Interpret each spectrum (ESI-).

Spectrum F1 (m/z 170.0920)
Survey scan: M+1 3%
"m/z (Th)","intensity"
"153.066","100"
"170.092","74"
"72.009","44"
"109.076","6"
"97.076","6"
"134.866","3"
Mass differences fit NH3 to 153.066. RT = 260 s CE 77.

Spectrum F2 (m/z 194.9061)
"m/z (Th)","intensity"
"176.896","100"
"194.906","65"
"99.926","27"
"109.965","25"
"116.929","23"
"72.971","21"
Reads as inorganic or metal-containing ion. Estimated probability 0.65. RT = 264 s CE 77.

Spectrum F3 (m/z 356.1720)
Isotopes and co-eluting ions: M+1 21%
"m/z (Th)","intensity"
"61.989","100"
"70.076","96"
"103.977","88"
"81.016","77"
Best ion formula, uncertain: C17H26NO7-. This scan alone may not settle the call. Some main peaks are unassigned, so the spectrum may be mixed. RT = 267 s CE 77.

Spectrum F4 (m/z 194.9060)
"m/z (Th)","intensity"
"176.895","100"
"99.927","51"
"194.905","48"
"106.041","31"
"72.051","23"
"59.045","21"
Reads as inorganic or metal-containing ion. This scan alone may not settle the call. Estimated probability 0.78. RT = 267 s CE 77.

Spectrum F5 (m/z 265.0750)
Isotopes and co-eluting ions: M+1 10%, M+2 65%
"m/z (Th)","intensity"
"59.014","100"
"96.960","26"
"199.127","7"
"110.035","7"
Best ion formula, uncertain: C10H17O6S-. Estimated probability 0.71. RT = 270 s CE 77.
Peak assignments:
- m/z 96.960 HO4S-
- m/z 59.014 C2H3O2-

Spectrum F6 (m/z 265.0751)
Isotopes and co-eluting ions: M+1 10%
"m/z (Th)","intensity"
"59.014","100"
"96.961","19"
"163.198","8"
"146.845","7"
Best ion formula, uncertain: C10H17O6S-. Estimated probability 0.88. RT = 263 s CE 77.
Peak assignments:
- m/z 96.961 HO4S-
- m/z 59.014 C2H3O2-

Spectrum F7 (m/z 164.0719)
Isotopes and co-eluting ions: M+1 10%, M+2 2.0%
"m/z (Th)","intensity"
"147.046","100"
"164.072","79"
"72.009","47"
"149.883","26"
Ion C9H10NO2-, likely [M-H]- of C9H11NO2; structure open. Estimated probability 0.80. RT = 267 s CE 77.
Structure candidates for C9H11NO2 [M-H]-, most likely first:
- Phenylalanine, NC(Cc1ccccc1)C(=O)O (36%)
- none of these (64%)
Peak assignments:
- m/z 164.072 C9H10NO2- (precursor)
- m/z 147.046 C9H7O2- (loss of NH3)
- m/z 72.009 C2H2NO2- (loss of C7H8)

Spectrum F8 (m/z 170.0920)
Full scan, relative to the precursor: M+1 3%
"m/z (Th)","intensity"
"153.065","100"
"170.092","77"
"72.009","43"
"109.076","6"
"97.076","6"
Mass differences fit NH3 to 153.065. RT = 263 s CE 77.

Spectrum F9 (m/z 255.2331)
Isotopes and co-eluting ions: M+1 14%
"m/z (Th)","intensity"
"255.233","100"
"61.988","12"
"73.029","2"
Best ion formula, uncertain: C16H31O2-. This scan alone may not settle the call. RT = 270 s CE 77.

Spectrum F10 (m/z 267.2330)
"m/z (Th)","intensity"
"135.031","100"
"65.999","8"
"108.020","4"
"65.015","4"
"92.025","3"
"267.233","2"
Best ion formula, uncertain: C17H31O2-. Some main peaks are unassigned, so the spectrum may be mixed. The spectrum may be mixed. RT = 266 s CE 77.

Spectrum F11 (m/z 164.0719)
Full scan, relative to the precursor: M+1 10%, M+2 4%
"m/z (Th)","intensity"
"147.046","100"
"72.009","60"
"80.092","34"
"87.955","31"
Tentatively Phenylalanine, NC(Cc1ccccc1)C(=O)O or a related isomer (C9H11NO2, [M-H]-). Estimated probability 0.52. RT = 259 s CE 77.
Structure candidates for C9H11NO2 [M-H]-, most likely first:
- Phenylalanine, NC(Cc1ccccc1)C(=O)O (48%)
- none of these (52%)
Peak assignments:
- m/z 147.046 C9H7O2- (loss of NH3)
- m/z 72.009 C2H2NO2- (loss of C7H8)

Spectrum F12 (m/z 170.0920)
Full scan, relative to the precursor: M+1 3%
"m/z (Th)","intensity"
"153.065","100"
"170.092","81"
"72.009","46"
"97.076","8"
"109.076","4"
Mass differences fit NH3 to 153.065. RT = 266 s CE 77.

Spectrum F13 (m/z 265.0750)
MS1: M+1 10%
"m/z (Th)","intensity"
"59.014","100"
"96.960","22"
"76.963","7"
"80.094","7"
Best ion formula, uncertain: C10H17O6S-. Estimated probability 0.75. RT = 260 s CE 77.
Peak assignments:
- m/z 96.960 HO4S-
- m/z 59.014 C2H3O2-

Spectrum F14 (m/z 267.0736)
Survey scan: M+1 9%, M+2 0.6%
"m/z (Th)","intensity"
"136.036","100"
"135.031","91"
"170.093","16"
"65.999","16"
Tentatively Inosine, O=c1nc[nH]c2c1ncn2C1OC(CO)C(O)C1O (C10H12N4O5, [M-H]-). Estimated probability 0.53. RT = 260 s CE 77.
Structure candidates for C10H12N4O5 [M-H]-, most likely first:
- Inosine, O=c1nc[nH]c2c1ncn2C1OC(CO)C(O)C1O (53%)
- Allopurinol riboside, OCC1OC(n2ncc3c(O)ncnc32)C(O)C1O (12%)
- 2-(hydroxymethyl)-5-(7H-purin-6-yloxy)oxolane-3,4-diol, OCC1OC(Oc2ncnc3nc[nH]c23)C(O)C1O (5%)
- 2-(6-hydroxypurin-9-yl)oxane-3,4,5-triol, Oc1ncnc2c1ncn2C1OCC(O)C(O)C1O (4%)
- 2-(hydroxymethyl)-5-(2-hydroxypurin-9-yl)oxolane-3,4-diol, O=c1nc2c(c[nH]1)ncn2C1OC(CO)C(O)C1O (3%)
- none of these (23%)
Peak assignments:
- m/z 135.031 C5H3N4O-
- m/z 65.999 C3NO-

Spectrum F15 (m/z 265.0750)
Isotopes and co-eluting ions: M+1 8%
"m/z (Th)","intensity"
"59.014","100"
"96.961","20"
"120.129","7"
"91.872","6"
Best ion formula, uncertain: C10H17O6S-. Estimated probability 0.83. RT = 267 s CE 77.
Peak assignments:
- m/z 96.961 HO4S-
- m/z 59.014 C2H3O2-

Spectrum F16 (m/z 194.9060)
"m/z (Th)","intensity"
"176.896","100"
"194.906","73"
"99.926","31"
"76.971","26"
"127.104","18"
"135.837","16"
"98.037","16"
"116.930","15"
Reads as inorganic or metal-containing ion. Estimated probability 0.80. RT = 260 s CE 77.

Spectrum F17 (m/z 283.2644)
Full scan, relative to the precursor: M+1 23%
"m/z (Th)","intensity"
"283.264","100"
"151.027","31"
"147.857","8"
Composition C18H35O2-; not identified further. This scan alone may not settle the call. RT = 258 s CE 77.

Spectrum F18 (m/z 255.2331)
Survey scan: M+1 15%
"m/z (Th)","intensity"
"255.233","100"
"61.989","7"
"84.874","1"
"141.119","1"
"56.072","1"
Composition C16H31O2-; not identified further. RT = 264 s CE 77.

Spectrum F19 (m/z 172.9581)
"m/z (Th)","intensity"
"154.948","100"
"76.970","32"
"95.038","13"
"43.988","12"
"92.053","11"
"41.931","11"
Reads as inorganic or metal-containing ion. Estimated probability 0.65. The spectrum may be mixed. RT = 269 s CE 77.

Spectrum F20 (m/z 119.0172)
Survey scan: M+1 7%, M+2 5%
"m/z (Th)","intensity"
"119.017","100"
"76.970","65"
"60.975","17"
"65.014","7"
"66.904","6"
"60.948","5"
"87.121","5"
Best ion formula, uncertain: C4H7O2S-. Estimated probability 0.68. RT = 261 s CE 77.
Peak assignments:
- m/z 119.017 C4H7O2S- (precursor)
- m/z 76.970 CHO2S- (loss of C3H6)
- m/z 60.975 CHOS- (loss of C3H6O)

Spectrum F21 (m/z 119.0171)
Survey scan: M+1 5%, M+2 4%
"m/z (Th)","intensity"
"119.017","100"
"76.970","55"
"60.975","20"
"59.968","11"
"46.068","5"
Best ion formula, uncertain: C4H7O2S-. Likely class: Sulfonyls. Estimated probability 0.51. RT = 257 s CE 77.
Peak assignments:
- m/z 119.017 C4H7O2S- (precursor)
- m/z 76.970 CHO2S- (loss of C3H6)
- m/z 60.975 CHOS- (loss of C3H6O)

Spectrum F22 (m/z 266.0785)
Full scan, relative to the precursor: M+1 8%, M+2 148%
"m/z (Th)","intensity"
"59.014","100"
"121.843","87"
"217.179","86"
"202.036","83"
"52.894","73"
Best ion formula, uncertain: C11H12N3O5-. This scan alone may not settle the call. Some main peaks are unassigned, so the spectrum may be mixed. RT = 268 s CE 77.

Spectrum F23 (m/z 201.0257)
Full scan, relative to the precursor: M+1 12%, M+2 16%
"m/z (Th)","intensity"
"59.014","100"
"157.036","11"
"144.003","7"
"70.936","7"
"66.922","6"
Mass differences fit CO2 to 157.036. RT = 267 s CE 77.

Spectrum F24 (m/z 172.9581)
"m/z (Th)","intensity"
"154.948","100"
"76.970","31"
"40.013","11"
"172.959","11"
Best ion formula, uncertain: C2H5O5S2-. This scan alone may not settle the call. Estimated probability 0.71. The spectrum may be mixed. RT = 265 s CE 77.
Peak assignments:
- m/z 172.959 C2H5O5S2- (precursor)
- m/z 154.948 C2H3O4S2- (loss of H2O)
- m/z 76.970 CHO2S- (loss of CH4O3S)

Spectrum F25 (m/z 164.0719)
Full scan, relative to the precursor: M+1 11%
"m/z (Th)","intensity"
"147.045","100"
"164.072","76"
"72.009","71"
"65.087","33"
Ion C9H10NO2-, likely [M-H]- of C9H11NO2; structure open. Estimated probability 0.85. RT = 263 s CE 77.
Structure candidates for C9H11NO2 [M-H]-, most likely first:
- Phenylalanine, NC(Cc1ccccc1)C(=O)O (36%)
- 4-(2-aminocyclopropyl)benzene-1,3-diol, NC1CC1c1ccc(O)cc1O (4%)
- none of these (60%)
Peak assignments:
- m/z 164.072 C9H10NO2- (precursor)
- m/z 147.045 C9H7O2- (loss of NH3)
- m/z 72.009 C2H2NO2- (loss of C7H8)

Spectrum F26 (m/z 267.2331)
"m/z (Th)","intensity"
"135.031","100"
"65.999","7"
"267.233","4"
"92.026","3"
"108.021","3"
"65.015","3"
Best ion formula, uncertain: C17H31O2-. Some main peaks are unassigned, so the spectrum may be mixed. The spectrum may be mixed. RT = 257 s CE 77.

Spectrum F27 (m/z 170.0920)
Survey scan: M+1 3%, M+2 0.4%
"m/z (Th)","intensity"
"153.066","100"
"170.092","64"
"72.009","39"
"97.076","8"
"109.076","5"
Mass differences fit NH3 to 153.066. RT = 269 s CE 77.

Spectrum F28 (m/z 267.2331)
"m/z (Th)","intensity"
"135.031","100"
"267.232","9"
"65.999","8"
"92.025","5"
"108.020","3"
Best ion formula, uncertain: C17H31O2-. Some main peaks are unassigned, so the spectrum may be mixed. The spectrum may be mixed. RT = 270 s CE 77.

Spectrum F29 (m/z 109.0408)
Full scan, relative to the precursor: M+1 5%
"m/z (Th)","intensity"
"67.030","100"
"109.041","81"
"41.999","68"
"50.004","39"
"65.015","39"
Ion C5H5N2O-, likely [M-H]- of C5H6N2O; structure open. This scan alone may not settle the call. Estimated probability 0.92. RT = 265 s CE 77.
Structure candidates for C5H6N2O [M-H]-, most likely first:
- 1-Acetylimidazole, CC(=O)n1ccnc1 (27%)
- 1-imidazol-1-ylethenol, C=C(O)n1ccnc1 (3%)
- none of these (70%)
Peak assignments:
- m/z 109.041 C5H5N2O- (precursor)
- m/z 67.030 C3H3N2- (loss of C2H2O)
- m/z 65.015 C3HN2- (loss of C2H4O)
- m/z 50.004 C3N- (loss of C2H5NO)
- m/z 41.999 CNO- (loss of C4H5N)

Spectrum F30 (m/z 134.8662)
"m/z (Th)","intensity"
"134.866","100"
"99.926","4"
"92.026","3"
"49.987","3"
Reads as inorganic or metal-containing ion. This scan alone may not settle the call. Estimated probability 0.78. The spectrum may be mixed. RT = 272 s CE 77.

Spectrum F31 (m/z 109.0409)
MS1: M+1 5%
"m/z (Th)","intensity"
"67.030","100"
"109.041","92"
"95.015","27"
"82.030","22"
Ion C5H5N2O-, likely [M-H]- of C5H6N2O; structure open. This scan alone may not settle the call. Estimated probability 0.92. RT = 258 s CE 77.
Structure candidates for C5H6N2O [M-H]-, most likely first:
- 1-Acetylimidazole, CC(=O)n1ccnc1 (32%)
- 1-imidazol-1-ylethenol, C=C(O)n1ccnc1 (4%)
- 1-(1H-imidazol-2-yl)ethenol, C=C(O)c1ncc[nH]1 (3%)
- none of these (61%)
Peak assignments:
- m/z 109.041 C5H5N2O- (precursor)
- m/z 82.030 C4H4NO- (loss of HCN)
- m/z 67.030 C3H3N2- (loss of C2H2O)

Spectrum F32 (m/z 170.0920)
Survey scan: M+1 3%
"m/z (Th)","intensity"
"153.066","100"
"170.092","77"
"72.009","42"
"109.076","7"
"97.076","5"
Mass differences fit NH3 to 153.066. RT = 272 s CE 77.

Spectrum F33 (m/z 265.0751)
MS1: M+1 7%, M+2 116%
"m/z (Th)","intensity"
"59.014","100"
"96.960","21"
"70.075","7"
Best ion formula, uncertain: C10H17O6S-. Estimated probability 0.83. RT = 257 s CE 77.
Peak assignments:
- m/z 96.960 HO4S-
- m/z 59.014 C2H3O2-

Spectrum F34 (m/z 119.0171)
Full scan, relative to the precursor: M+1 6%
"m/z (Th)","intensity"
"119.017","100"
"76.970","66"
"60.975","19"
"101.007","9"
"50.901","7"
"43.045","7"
Best ion formula, uncertain: C4H7O2S-. Likely class: Sulfonyls. Estimated probability 0.51. RT = 269 s CE 77.
Peak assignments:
- m/z 119.017 C4H7O2S- (precursor)
- m/z 101.007 C4H5OS- (loss of H2O)
- m/z 76.970 CHO2S- (loss of C3H6)
- m/z 60.975 CHOS- (loss of C3H6O)

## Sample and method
Organism: Escherichia coli
Acquired on: Thermo Orbitrap Exploris 240
Strain: clinical isolate
Dose: 4x MIC
Material: bacterial cell pellet
Time: 4 h
Title: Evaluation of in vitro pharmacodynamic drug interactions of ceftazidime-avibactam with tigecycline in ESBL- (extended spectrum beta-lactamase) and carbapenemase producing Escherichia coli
